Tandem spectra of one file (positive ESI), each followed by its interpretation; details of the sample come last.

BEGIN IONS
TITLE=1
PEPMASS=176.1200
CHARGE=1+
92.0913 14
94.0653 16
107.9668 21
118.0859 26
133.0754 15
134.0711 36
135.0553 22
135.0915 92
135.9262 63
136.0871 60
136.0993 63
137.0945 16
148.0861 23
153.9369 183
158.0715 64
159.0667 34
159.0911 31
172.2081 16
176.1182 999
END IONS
The ion is C10H14N3+. It comes off at 445 s.

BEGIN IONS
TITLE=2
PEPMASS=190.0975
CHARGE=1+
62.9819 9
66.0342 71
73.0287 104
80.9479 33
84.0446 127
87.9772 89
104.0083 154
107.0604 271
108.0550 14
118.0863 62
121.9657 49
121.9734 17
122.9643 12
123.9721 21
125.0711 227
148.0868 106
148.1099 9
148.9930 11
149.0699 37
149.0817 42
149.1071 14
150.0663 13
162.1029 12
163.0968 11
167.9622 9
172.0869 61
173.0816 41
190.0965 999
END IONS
Ion formula probably C10H12N3O+. (p = 0.66). It comes off at 442 s.
Structure candidates for C10H11N3O [M+H]+, most likely first: Cc1cc(C)n2c(=O)cc(C)nc2n1 (in silico) 0.11 | not listed 0.89
Annotated peaks: 190.0965 precursor | 172.0869 C10H10N3+ | 162.1029 C9H12N3+ | 150.0663 C7H8N3O+ | 148.0868 C8H10N3+ | 125.0711 C6H9N2O+ | 108.0550 C5H6N3+ | 107.0604 C6H7N2+ | 84.0446 C4H6NO+ | 66.0342 C4H4N+

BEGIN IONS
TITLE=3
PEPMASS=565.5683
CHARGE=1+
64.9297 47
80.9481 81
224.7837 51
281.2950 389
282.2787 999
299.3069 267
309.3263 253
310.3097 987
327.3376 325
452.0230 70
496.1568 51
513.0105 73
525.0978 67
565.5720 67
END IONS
Likely N-[2-(hexadecanoylamino)ethyl]octadecanamide, CCCCCCCCCCCCCCCCCC(=O)NCCNC(=O)CCCCCCCCCCCCCCC or a close isomer (C36H72N2O2, [M+H]+). Class: Fatty Acyls. (p = 0.73). It comes off at 449 s.
Structure candidates for C36H72N2O2 [M+H]+, most likely first: N-[2-(hexadecanoylamino)ethyl]octadecanamide, CCCCCCCCCCCCCCCCCC(=O)NCCNC(=O)CCCCCCCCCCCCCCC 0.73 | not listed 0.27
Annotated peaks: 565.5720 precursor | 327.3376 C20H43N2O+ | 310.3097 C20H40NO+ | 309.3263 C20H41N2+ | 299.3069 C18H39N2O+ | 282.2787 C18H36NO+ | 281.2950 C18H37N2+

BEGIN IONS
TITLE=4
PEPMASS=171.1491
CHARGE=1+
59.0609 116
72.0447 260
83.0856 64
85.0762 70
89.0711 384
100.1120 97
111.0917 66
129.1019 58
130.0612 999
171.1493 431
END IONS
C9H19N2O+; most likely C9H18N2O as [M+H]+. No structure assigned. It comes off at 456 s.

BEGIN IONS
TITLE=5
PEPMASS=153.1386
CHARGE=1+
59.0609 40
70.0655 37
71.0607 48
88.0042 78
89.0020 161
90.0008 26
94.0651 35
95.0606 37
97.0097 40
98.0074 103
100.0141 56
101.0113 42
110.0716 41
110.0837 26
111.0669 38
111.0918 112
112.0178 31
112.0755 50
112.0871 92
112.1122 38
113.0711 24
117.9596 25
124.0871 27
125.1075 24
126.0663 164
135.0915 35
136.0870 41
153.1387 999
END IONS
Ion formula probably C9H17N2+. This scan alone may not settle the call. It comes off at 451 s.

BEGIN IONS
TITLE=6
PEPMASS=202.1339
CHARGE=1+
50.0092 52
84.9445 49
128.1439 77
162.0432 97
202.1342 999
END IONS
Ion formula probably C12H16N3+. It comes off at 448 s.

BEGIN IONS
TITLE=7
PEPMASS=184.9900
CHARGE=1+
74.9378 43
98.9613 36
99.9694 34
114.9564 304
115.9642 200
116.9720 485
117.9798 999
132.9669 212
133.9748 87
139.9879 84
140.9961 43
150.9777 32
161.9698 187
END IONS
Reads as inorganic or metal-containing ion. (p = 0.80). It comes off at 452 s.

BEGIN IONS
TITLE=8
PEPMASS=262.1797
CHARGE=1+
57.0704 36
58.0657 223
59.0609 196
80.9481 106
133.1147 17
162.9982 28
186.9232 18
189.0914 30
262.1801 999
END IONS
The ion is C16H24NO2+. This scan alone may not settle the call. It comes off at 457 s.

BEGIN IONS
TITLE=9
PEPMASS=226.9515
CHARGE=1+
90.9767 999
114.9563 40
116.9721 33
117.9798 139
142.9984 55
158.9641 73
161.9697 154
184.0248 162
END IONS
Reads as inorganic or metal-containing ion. (p = 0.80). It comes off at 460 s.

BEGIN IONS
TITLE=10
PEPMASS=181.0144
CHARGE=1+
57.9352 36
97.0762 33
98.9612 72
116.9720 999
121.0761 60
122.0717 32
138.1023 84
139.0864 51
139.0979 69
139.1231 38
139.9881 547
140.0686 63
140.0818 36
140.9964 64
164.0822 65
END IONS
Likely nickel adduct ion: NiC6H9N3+. (p = 0.54). It comes off at 444 s.

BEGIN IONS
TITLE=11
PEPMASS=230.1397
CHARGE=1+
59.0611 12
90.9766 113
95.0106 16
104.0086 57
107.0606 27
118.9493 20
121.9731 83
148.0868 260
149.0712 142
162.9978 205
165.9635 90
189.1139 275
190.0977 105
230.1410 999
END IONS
Ion formula probably C12H16N5+. It comes off at 455 s.

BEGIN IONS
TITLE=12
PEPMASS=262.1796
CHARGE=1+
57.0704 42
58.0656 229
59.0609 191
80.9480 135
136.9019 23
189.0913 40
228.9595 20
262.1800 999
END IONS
Ion formula probably C16H24NO2+. This scan alone may not settle the call. It comes off at 446 s.

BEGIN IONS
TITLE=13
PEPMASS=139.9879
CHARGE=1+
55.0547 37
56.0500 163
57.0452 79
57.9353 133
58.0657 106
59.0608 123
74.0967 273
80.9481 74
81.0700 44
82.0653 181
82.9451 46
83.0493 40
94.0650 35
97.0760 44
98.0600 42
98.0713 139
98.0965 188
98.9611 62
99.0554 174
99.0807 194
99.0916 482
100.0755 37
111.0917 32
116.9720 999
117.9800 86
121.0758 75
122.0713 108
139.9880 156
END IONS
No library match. No formula scored well. It comes off at 453 s.

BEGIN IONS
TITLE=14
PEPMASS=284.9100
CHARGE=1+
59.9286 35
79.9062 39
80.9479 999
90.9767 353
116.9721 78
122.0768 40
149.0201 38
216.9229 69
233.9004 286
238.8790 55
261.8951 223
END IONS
Reads as inorganic or metal-containing ion. (p = 0.80). It comes off at 455 s.

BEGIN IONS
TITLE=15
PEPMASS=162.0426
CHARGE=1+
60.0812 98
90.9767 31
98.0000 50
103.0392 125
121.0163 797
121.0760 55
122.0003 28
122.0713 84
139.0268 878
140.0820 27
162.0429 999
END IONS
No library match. No formula scored well. It comes off at 440 s.

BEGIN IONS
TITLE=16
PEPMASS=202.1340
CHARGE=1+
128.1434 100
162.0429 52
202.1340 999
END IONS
The ion is C12H16N3+. This scan alone may not settle the call. It comes off at 459 s.

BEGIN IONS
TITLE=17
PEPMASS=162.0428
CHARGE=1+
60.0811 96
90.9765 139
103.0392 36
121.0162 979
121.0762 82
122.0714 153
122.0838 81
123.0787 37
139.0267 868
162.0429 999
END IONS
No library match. No formula scored well. It comes off at 461 s.

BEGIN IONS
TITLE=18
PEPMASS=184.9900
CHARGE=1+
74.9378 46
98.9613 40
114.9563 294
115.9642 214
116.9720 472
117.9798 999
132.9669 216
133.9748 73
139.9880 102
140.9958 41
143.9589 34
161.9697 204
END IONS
Reads as inorganic or metal-containing ion. (p = 0.80). It comes off at 441 s.

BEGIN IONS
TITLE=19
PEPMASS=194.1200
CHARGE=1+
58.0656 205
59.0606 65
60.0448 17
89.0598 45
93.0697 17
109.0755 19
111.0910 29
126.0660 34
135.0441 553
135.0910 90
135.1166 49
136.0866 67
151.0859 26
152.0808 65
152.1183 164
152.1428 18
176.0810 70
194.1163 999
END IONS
C11H16NO2+; most likely C11H15NO2 as [M+H]+. No structure assigned. (p = 0.86). It comes off at 454 s.
Annotated peaks: 194.1163 precursor | 135.1166 C10H15+ | 135.0441 C8H7O2+ | 58.0656 C3H8N+

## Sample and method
Source given for the study: environmental samples
MS platform: Q Exactive
Preparation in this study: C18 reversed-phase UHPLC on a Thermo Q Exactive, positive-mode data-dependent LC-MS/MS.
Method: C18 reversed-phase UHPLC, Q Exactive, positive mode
Title: EMP 500 Metabolomics
